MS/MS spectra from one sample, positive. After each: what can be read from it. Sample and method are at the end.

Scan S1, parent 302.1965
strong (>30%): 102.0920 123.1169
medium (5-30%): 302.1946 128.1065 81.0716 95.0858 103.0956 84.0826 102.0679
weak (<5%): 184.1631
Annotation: [M+H]+ of C15H27NO5; best candidate, uncertain: CC1(C)CC(OC(=O)CCC(=O)O)CC(C)(C)N1CCO. Confidence 0.65. Observed at 48 s.
Annotated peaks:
- 95.0858 C7H11+
- 102.0920 C5H12NO+
- 123.1169 C9H15+
- 128.1065 C7H14NO+
- 302.1946 C15H28NO5+ precursor
Possible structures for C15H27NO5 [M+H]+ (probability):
- CC1(C)CC(OC(=O)CCC(=O)O)CC(C)(C)N1CCO: 65%
- CC1(C)CC(O)CC(C)(C)N1CCOC(=O)CCC(=O)O: 5%
- CCON1C(C)(C)CC(OC(=O)CCC(=O)O)CC1(C)C: 4%
- CC(O)N1C(C)(C)CC(OC(=O)CCC(=O)O)CC1(C)C: 3%
- something else: 23%

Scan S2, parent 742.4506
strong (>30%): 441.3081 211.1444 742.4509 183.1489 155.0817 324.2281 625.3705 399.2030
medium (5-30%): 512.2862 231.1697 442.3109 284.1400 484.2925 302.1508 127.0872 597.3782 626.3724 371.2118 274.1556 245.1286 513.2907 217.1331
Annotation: Tentatively CCC(C)C(NC(=O)C(NC(=O)C1CCCN1C(=O)C(Cc1ccccc1)NC(=O)C1CCCN1C(=O)CN)C(C)CC)C(=O)NC(C(=O)O)C(C)C or a related isomer (C38H59N7O8, [M+H]+). Class: Polypeptides. Confidence 0.52. Observed at 285 s.
Annotated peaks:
- 127.0872 C6H11N2O+
- 155.0817 C7H11N2O2+
- 183.1489 C10H19N2O+
- 211.1444 C11H19N2O2+
- 245.1286 C14H17N2O2+
- 274.1556 C15H20N3O2+
- 284.1400 C16H18N3O2+
- 302.1508 C16H20N3O3+
- 324.2281 C17H30N3O3+
- 371.2118 C25H27N2O+
- 441.3081 C22H41N4O5+
- 625.3705 C33H49N6O6+
- 742.4509 C38H60N7O8+ precursor
Possible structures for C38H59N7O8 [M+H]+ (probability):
- CCC(C)C(NC(=O)C(NC(=O)C1CCCN1C(=O)C(Cc1ccccc1)NC(=O)C1CCCN1C(=O)CN)C(C)CC)C(=O)NC(C(=O)O)C(C)C: 42%
- CCC(C)C(NC(=O)C1CCCN1C(=O)C(Cc1ccccc1)NC(=O)C1CCCN1C(=O)CN)C(=O)NC(CC(C)C)C(=O)NC(C(=O)O)C(C)C: 12%
- something else: 46%

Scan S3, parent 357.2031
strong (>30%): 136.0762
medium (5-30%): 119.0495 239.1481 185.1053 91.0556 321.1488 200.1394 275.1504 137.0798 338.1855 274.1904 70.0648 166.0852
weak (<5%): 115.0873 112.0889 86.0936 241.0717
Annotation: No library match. Formula: undetermined. Fragments with one fitting formula: 136.0762 C8H10NO+, 70.0648 C4H8N+. Often a marker: 136.0762 (tyrosine immonium); isomers are possible. Observed at 211 s.

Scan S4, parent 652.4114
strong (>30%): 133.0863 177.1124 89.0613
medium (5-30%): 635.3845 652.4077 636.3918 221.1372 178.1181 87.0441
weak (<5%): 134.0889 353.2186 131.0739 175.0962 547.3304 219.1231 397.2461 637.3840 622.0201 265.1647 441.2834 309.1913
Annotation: [M+NH4]+ of C28H58O15, probably HO-PEG14-OH, OCCOCCOCCOCCOCCOCCOCCOCCOCCOCCOCCOCCOCCOCCO. Class: Organooxygen compounds. Confidence 0.86. Observed at 239 s.
Annotated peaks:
- 87.0441 C4H7O2+
- 177.1124 C8H17O4+ from *CCOCCOCCOCCO
- 353.2186 C16H33O8+ from *CCOCCOCCOCCOCCOCCOCCOCCO
- 635.3845 C28H59O15+ loss of NH3
- 652.4077 C28H62NO15+ precursor
Possible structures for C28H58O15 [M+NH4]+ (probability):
- HO-PEG14-OH, OCCOCCOCCOCCOCCOCCOCCOCCOCCOCCOCCOCCOCCOCCO: 86%
- something else: 14%

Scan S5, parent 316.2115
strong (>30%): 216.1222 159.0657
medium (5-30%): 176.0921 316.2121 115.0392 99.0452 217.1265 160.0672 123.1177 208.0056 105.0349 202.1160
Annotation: Ion formula probably C16H30NO5+. This spectrum alone may not be enough to confirm it. Observed at 91 s.

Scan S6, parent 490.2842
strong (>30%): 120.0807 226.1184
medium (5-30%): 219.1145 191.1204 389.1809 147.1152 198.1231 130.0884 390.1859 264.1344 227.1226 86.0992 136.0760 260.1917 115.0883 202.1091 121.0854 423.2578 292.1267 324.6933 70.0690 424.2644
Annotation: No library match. Formula: undetermined. Fragments with one fitting formula: 136.0760 C8H10NO+, 120.0807 C8H10N+. Often a marker: 120.0807 (phenylalanine immonium); isomers are possible. Observed at 249 s.

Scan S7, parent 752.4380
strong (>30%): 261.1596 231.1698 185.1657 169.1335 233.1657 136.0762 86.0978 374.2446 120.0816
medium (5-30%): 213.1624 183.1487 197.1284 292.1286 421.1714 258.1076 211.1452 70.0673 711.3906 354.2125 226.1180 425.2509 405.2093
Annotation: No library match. Formula: undetermined. Fragments with one fitting formula: 136.0762 C8H10NO+, 120.0816 C8H10N+. Often a marker: 136.0762 (tyrosine immonium), 120.0816 (phenylalanine immonium); isomers are possible. Observed at 316 s.

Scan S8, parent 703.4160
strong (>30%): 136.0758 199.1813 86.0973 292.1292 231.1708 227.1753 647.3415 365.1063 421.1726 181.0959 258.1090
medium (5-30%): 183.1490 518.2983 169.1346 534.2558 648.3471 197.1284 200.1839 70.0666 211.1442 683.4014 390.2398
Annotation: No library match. Formula: undetermined. Fragments with one fitting formula: 169.1346 C9H17N2O+, 86.0973 C5H12N+. Often a marker: 86.0973 (leucine or isoleucine immonium); isomers are possible. Observed at 306 s.

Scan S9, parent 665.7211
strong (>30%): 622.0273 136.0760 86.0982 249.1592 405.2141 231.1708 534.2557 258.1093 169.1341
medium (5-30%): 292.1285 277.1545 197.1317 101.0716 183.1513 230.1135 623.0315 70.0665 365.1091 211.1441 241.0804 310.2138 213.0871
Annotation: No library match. Formula: undetermined. Fragments with one fitting formula: 169.1341 C9H17N2O+, 136.0760 C8H10NO+, 101.0716 C4H9N2O+. Often a marker: 136.0760 (tyrosine immonium); isomers are possible. Observed at 299 s.

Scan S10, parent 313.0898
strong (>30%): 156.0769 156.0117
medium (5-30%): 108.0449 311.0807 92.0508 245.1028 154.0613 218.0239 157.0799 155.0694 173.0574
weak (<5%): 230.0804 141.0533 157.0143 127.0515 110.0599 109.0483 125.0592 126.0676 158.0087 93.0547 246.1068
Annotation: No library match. Formula: undetermined. Fragments with one fitting formula: 156.0769 C6H10N3O2+, 154.0613 C6H8N3O2+, 108.0449 C6H6NO+. Observed at 260 s.

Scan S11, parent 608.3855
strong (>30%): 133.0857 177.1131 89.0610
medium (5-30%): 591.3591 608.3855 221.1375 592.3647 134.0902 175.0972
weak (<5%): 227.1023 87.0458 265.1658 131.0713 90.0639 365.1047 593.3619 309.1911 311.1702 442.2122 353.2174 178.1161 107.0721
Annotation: [M+NH4]+ of C26H54O14, probably HO-PEG13-OH, OCCOCCOCCOCCOCCOCCOCCOCCOCCOCCOCCOCCOCCO. Class: Organooxygen compounds. Confidence 0.85. Observed at 234 s.
Annotated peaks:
- 175.0972 C8H15O4+
- 177.1131 C8H17O4+ from *CCOCCOCCOCCO
- 591.3591 C26H55O14+ loss of NH3
- 608.3855 C26H58NO14+ precursor
Possible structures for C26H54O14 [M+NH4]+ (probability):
- HO-PEG13-OH, OCCOCCOCCOCCOCCOCCOCCOCCOCCOCCOCCOCCOCCO: 85%
- something else: 15%

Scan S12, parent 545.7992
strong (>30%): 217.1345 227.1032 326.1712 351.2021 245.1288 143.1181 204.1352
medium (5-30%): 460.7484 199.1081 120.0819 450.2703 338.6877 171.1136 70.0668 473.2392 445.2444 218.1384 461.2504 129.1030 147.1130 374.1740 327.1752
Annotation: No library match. Formula: undetermined. Fragments with one fitting formula: 147.1130 C6H15N2O2+, 129.1030 C6H13N2O+, 120.0819 C8H10N+. Often a marker: 120.0819 (phenylalanine immonium); isomers are possible. Observed at 252 s.

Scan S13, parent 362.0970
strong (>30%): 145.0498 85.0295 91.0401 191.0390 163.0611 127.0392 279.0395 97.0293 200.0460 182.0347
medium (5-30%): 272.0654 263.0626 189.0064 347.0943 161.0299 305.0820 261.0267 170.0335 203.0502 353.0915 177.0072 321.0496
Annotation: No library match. Formula: undetermined. Mass differences fit C6H12O6 to 182.0347. Fragments with one fitting formula: 97.0293 C5H5O2+. Observed at 28 s.

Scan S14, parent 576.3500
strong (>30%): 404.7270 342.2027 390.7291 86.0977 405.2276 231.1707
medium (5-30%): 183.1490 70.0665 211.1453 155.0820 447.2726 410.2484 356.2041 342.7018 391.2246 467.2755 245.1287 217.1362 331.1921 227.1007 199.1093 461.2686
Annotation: Ion formula probably C28H46N7O6+. This spectrum alone may not be enough to confirm it. Confidence 0.61. Observed at 275 s.
Annotated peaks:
- 155.0820 C7H11N2O2+
- 183.1490 C10H19N2O+
- 199.1093 C9H15N2O3+
- 211.1453 C11H19N2O2+
- 231.1707 C11H23N2O3+
- 245.1287 C14H17N2O2+
- 331.1921 C20H27O4+
- 342.2027 C16H28N3O5+
- 356.2041 C14H26N7O4+
- 391.2246 C21H31N2O5+
- 410.2484 C27H30N4+•
- 447.2726 C22H35N6O4+
- 461.2686 C26H33N6O2+

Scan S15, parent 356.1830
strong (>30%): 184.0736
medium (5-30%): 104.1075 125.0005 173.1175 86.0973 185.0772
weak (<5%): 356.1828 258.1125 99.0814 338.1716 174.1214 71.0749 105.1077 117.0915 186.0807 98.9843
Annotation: Probably LPC 6:0, C14H30NO7P, as [M+H]+. Confidence 0.75. Observed at 204 s.
Annotated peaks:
- 86.0973 C5H12N+
- 104.1075 C5H14NO+
- 125.0005 C2H6O4P+
- 173.1175 C9H17O3+
- 184.0736 C5H15NO4P+
- 356.1828 C14H31NO7P+ precursor

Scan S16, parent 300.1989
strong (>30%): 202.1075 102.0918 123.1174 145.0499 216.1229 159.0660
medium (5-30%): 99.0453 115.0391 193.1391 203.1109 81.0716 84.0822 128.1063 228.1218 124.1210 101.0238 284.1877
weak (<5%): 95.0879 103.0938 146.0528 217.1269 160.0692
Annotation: Reads as magnesium adduct ion (MgC12H31NO4Na+). Confidence 0.56. Observed at 210 s.

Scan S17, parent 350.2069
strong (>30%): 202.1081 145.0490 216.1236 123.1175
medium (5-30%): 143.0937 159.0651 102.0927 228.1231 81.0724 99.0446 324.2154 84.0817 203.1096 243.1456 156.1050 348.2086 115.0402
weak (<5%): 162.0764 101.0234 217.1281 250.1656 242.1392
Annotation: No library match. Formula candidates: C18H28N3O4+ 0.08. Fragments with one fitting formula: 123.1175 C9H15+, 99.0446 C5H7O2+, 84.0817 C5H10N+. Observed at 222 s.

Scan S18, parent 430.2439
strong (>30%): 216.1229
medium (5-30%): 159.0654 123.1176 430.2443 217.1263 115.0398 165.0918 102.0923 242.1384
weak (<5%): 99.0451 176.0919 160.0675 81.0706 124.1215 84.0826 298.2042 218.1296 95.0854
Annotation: [M+H]+ of C21H35NO8, probably COC(=O)CCC(=O)OCCN1C(C)(C)CC(OC(=O)CCC(=O)OC)CC1(C)C. Class: Carboxylic acids and derivatives. Confidence 0.78. Observed at 234 s.
Annotated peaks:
- 99.0451 C5H7O2+
- 102.0923 C5H12NO+
- 115.0398 C5H7O3+ from *C(=O)CCC(=O)OC
- 123.1176 C9H15+
- 159.0654 C7H11O4+ from *CCOC(=O)CCC(=O)OC
- 165.0918 C10H13O2+
- 216.1229 C10H18NO4+
- 242.1384 C12H20NO4+
- 430.2443 C21H36NO8+ precursor
Possible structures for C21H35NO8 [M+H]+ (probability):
- COC(=O)CCC(=O)OCCN1C(C)(C)CC(OC(=O)CCC(=O)OC)CC1(C)C: 78%
- something else: 22%

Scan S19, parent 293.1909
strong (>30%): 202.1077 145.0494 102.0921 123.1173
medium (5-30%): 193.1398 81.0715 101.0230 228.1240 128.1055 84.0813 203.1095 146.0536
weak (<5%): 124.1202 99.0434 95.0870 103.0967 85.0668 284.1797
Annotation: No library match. Formula: undetermined. Fragments with one fitting formula: 123.1173 C9H15+, 102.0921 C5H12NO+, 84.0813 C5H10N+. Observed at 190 s.

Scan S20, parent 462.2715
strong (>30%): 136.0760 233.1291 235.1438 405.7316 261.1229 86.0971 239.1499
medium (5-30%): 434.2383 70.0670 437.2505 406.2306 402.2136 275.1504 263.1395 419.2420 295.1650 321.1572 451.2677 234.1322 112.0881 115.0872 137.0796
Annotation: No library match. Formula: undetermined. Fragments with one fitting formula: 136.0760 C8H10NO+, 115.0872 C5H11N2O+, 86.0971 C5H12N+. Often a marker: 136.0760 (tyrosine immonium), 86.0971 (leucine or isoleucine immonium); isomers are possible. Observed at 247 s.

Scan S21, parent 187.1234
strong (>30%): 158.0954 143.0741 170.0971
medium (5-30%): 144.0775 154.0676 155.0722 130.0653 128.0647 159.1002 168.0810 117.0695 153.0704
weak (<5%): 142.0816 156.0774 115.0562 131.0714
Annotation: Ion formula C12H15N2+; adduct and structure open. This ion alone may not settle the call. Observed at 182 s.

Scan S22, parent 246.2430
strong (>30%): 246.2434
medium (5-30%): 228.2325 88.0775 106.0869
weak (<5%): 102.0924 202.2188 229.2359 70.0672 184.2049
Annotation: Ion formula C14H32NO2+; adduct and structure open. This scan alone may not settle the call. Confidence 0.98. Observed at 303 s.
Annotated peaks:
- 228.2325 C14H30NO+ loss of H2O
- 246.2434 C14H32NO2+ precursor

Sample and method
Source given for the study: food metagenome
Mass spectrometer: maXis
Preparation in this study: Standard ethanol extraction of liquid foods; C18 reversed-phase UHPLC on a Bruker maXis Impact, positive polarity data-dependent MS/MS.
Run details: extract: ethanol; material: Milk_cows_fluid_1_fat; method: C18 RP-UHPLC, positive mode, maXis Impact
Project: GFOP - Food - Plate8 normalLQ
